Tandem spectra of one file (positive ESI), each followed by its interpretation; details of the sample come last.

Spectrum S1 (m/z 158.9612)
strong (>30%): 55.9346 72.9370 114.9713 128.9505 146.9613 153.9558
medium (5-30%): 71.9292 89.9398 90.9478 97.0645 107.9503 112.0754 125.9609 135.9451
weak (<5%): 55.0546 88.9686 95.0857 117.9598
Reads as inorganic or metal-containing ion. Estimated probability 0.80. tR 4.6 min.

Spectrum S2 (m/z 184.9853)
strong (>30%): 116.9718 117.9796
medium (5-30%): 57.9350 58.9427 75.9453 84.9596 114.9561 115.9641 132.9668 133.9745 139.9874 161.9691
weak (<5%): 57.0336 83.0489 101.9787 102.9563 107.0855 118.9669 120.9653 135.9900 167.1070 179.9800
Reads as inorganic or metal-containing ion. Estimated probability 0.80. tR 4.6 min.

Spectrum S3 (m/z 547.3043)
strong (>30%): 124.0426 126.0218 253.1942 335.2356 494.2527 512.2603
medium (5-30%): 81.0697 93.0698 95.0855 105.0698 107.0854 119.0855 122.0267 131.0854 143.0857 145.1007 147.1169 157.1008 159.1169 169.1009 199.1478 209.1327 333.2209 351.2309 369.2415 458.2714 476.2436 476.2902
Main product ions: 253.1942 C19H25+, 126.0218 C2H8NO3S+, 124.0426 C3H10NO2S+. Ion C26H47N2O8S+, likely [M+NH4]+ of C26H43NO8S; structure open. Estimated probability 0.94. tR 4.8 min.

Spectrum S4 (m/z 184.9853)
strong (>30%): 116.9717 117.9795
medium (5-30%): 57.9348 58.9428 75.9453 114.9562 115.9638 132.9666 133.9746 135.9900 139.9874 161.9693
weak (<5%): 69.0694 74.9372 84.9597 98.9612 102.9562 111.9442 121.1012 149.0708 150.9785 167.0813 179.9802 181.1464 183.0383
Reads as inorganic or metal-containing ion. Estimated probability 0.80. tR 4.7 min.

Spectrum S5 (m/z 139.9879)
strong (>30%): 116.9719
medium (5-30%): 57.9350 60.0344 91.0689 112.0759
Reads as inorganic or metal-containing ion. A better scan would help confirm this. Estimated probability 0.78. tR 4.5 min.

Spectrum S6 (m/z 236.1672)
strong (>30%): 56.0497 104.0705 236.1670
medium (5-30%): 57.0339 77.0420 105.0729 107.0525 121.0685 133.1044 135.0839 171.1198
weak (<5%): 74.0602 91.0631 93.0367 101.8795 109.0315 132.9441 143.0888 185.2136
Ranked ion formulas (unconfirmed): C11H26NO2S+ (score 0.73, explains 90%). If right, neutral C11H25NO2S, [M+H]+. Under C11H26NO2S+: fragment formulas: 171.1198 C10H19S+, 104.0705 C4H10NO2+, 56.0497 C3H6N+. tR 4.7 min.

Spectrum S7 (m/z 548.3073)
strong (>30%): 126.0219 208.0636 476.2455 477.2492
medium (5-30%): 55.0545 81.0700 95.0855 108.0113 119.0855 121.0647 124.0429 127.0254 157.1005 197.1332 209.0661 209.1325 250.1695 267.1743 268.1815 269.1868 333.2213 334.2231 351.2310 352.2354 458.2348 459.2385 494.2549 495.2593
Ion C26H47N2O8S+, likely [M+NH4]+ of C26H43NO8S; structure open. Likely class: Steroids and steroid derivatives. What was isolated is the M+1 isotope of that ion. Estimated probability 0.81. tR 4.7 min.

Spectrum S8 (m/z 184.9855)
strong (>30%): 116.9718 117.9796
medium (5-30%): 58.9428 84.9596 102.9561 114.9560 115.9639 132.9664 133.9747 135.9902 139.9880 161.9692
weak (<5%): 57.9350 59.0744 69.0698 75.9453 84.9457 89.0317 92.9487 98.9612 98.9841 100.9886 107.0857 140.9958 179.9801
Reads as inorganic or metal-containing ion. Estimated probability 0.80. tR 4.8 min.

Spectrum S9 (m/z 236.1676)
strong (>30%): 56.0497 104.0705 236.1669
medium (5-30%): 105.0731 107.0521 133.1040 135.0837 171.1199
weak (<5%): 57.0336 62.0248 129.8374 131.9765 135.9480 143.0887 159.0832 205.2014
Ranked ion formulas (unconfirmed): C11H26NO2S+ (score 0.83, explains 83%). If right, neutral C11H25NO2S, [M+H]+. Under C11H26NO2S+: fragment formulas: 171.1199 C10H19S+, 104.0705 C4H10NO2+, 56.0497 C3H6N+. tR 4.5 min.

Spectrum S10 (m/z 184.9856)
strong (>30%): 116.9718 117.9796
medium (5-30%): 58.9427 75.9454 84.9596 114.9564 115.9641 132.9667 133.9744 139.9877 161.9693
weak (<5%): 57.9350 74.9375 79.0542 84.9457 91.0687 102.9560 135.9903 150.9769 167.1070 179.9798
Reads as inorganic or metal-containing ion. Estimated probability 0.80. tR 4.5 min.

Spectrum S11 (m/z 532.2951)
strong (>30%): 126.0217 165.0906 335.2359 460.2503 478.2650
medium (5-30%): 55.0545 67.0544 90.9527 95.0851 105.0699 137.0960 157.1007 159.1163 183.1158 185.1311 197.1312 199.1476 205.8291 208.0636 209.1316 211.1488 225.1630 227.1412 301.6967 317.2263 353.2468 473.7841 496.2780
Mass differences fit 3 H2O to 478.2650. Assigned ions: 460.2503 C26H38NO4S+, 353.2468 C24H33O2+, 335.2359 C24H31O+, 209.1316 C16H17+, 165.0906 C10H13O2+, 126.0217 C2H8NO3S+. Tentative composition C26H46NO8S+. Likely class: Steroids and steroid derivatives. Estimated probability 0.80. tR 4.6 min.
Structure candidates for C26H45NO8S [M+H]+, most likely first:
CC(CCC(=O)NCCS(=O)(=O)O)C1CCC2C3C(O)CC4C(O)C(O)CCC4(C)C3CC(O)C12C, p=10%
CC(CCC(=O)NCCS(=O)(=O)O)C1CCC2(O)C3C(O)CC4CC(O)CC(O)C4(C)C3CCC12C, p=8%
CCC12CCC(O)CC1C(O)C(O)C1C3CCC(C(C)CCC(=O)NCCS(=O)(=O)O)C3C(O)CC12, p=4%
something else, p=78%

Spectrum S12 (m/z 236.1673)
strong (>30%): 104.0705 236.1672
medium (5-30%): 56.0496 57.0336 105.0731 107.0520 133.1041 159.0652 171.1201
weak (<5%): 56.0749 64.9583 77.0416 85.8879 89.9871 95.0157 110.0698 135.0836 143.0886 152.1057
Ranked ion formulas (unconfirmed): C11H26NO2S+ (score 0.78, explains 78%). If right, neutral C11H25NO2S, [M+H]+. Under C11H26NO2S+: peaks explained: 171.1201 C10H19S+, 104.0705 C4H10NO2+, 56.0496 C3H6N+. tR 4.6 min.

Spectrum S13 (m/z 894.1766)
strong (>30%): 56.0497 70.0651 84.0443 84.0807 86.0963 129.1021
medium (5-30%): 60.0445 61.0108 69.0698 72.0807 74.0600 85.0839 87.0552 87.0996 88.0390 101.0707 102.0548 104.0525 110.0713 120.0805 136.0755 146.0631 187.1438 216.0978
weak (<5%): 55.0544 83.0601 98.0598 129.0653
Small ions: 129.1021 C6H13N2O+, 86.0963 C5H12N+, 84.0807 C5H10N+. tR 4.6 min.

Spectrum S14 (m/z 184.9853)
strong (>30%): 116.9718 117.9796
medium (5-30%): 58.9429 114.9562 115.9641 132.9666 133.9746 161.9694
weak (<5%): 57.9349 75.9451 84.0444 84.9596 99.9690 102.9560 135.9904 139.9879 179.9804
Reads as inorganic or metal-containing ion. Estimated probability 0.80. tR 5.0 min.

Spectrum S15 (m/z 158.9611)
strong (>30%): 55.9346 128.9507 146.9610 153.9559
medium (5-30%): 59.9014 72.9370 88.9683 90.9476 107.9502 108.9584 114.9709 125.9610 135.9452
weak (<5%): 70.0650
Reads as inorganic or metal-containing ion. Estimated probability 0.80. tR 4.6 min.

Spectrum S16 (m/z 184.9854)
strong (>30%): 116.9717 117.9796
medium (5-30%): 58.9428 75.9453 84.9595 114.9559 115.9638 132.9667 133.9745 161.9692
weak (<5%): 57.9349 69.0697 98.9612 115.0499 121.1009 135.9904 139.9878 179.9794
Reads as inorganic or metal-containing ion. Estimated probability 0.80. tR 4.8 min.

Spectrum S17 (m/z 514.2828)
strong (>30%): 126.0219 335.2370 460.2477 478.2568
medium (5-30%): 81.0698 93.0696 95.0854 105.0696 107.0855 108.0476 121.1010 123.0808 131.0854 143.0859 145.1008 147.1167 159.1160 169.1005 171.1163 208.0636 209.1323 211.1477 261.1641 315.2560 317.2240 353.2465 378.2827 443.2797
Ion C26H44NO7S+, likely [M+H]+ of C26H43NO7S; structure open. Likely class: Steroids and steroid derivatives. Estimated probability 0.89. tR 4.7 min.
Structure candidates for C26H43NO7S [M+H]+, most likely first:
7-oxo-taurodeoxycholate, CC(CCC(=O)NCCS(=O)(=O)O)C1CCC2C3C(=O)CC4CC(O)CCC4(C)C3CC(O)C12C, p=7%
CC(CCC(=O)NCCS(=O)(=O)O)C1CCC2C3C(=O)C(O)C4CC(O)CCC4(C)C3CCC12C (in silico), p=6%
something else, p=87%

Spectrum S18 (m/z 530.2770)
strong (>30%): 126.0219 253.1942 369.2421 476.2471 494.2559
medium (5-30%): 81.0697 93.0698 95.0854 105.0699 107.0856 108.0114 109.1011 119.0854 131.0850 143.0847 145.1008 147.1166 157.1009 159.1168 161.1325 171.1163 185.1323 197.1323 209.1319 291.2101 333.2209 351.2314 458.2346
Mass differences fit 2 H2O to 494.2559, 3 H2O to 476.2471. Peaks explained: 494.2559 C26H40NO6S+, 369.2421 C24H33O3+, 253.1942 C19H25+, 126.0219 C2H8NO3S+. Ion C26H44NO8S+, likely [M+H]+ of C26H43NO8S; structure open. Likely class: Steroids and steroid derivatives. Estimated probability 0.90. tR 4.7 min.
Structure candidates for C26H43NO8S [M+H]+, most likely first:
CC(C=CC(=O)NCCS(=O)(=O)O)C1CCC2C3C(O)C(O)C4CC(O)CCC4(C)C3CC(O)C12C, p=10%
something else, p=90%

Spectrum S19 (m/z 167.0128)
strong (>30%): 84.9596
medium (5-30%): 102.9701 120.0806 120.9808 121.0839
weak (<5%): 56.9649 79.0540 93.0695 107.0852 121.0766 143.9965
Probably not a sample metabolite as such: calcium adduct ion, CaC5H7N2O2+. Estimated probability 0.86. tR 4.5 min.

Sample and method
Organism: Mus musculus
Acquired on: Q Exactive
Extract: 70% methanol
Material: gallbladder
Genotype: Baat knockout
Data set: BAAT knockout mouse metabolome
Keywords: Mouse, bile acid, BAAT
Repository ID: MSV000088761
